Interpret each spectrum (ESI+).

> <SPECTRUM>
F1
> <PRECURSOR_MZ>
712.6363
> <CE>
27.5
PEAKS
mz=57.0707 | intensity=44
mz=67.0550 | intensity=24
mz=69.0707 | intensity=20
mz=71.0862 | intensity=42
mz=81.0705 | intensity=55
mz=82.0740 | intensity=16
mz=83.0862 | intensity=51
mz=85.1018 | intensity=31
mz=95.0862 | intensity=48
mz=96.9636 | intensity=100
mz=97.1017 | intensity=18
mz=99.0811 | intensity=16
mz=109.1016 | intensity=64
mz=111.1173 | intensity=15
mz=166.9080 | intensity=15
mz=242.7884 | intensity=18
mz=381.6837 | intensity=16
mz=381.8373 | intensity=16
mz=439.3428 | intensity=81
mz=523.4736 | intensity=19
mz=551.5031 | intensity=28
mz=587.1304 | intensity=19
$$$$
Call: Low-mass fragments fit 111.1173 C8H15+, 109.1016 C8H13+, 99.0811 C6H11O+, 97.1017 C7H13+, 95.0862 C7H11+, 85.1018 C6H13+, 83.0862 C6H11+, 81.0705 C6H9+, 71.0862 C5H11+, 69.0707 C5H9+, 67.0550 C5H7+, 57.0707 C4H9+. RT = 15.4 min

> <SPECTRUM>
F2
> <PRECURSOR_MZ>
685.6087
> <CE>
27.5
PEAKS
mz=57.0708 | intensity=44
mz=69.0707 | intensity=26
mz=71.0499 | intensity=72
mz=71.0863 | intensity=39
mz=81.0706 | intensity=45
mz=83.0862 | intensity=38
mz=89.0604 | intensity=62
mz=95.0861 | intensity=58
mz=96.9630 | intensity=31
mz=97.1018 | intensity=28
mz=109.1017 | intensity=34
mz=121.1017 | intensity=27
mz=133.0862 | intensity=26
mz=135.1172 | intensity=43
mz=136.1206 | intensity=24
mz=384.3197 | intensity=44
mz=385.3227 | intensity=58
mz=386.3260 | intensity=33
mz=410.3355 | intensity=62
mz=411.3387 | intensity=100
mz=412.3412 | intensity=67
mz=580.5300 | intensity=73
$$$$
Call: Low-mass fragments fit 133.0862 C6H13O3+, 109.1017 C8H13+, 97.1018 C7H13+, 95.0861 C7H11+, 89.0604 C4H9O2+, 83.0862 C6H11+, 81.0706 C6H9+, 71.0863 C5H11+, 71.0499 C4H7O+, 69.0707 C5H9+. Commonly read as 133.0862 (polyethylene glycol unit), 89.0604 (polyethylene glycol unit), though other structures fit. RT = 15.4 min

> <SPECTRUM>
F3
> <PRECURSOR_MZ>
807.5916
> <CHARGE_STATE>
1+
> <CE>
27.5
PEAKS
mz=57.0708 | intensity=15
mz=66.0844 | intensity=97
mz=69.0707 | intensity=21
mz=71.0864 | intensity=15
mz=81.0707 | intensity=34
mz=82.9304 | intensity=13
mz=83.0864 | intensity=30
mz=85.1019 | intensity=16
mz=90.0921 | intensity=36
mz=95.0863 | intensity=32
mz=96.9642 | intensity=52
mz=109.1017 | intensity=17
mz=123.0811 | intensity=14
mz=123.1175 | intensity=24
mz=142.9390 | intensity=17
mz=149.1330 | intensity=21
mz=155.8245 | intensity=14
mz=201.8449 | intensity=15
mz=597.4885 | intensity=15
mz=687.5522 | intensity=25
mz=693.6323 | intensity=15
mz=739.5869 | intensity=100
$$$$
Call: Ion formula C49H84KO6+; adduct and structure open. This ion alone may not settle the call. RT = 15.5 min

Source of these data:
Organism: Homo sapiens
Acquired on: Thermo Q Exactive Orbitrap
Sample metadata: material: adipose tissue; clinical group: healthy; extract: hexane phase (neutral lipids); chromatography: Reversed phase; Thermo Accucore C18 (150 x 2.1mm,2.6um); extraction phase: HEX; sample source: Abdominal WAT
Study: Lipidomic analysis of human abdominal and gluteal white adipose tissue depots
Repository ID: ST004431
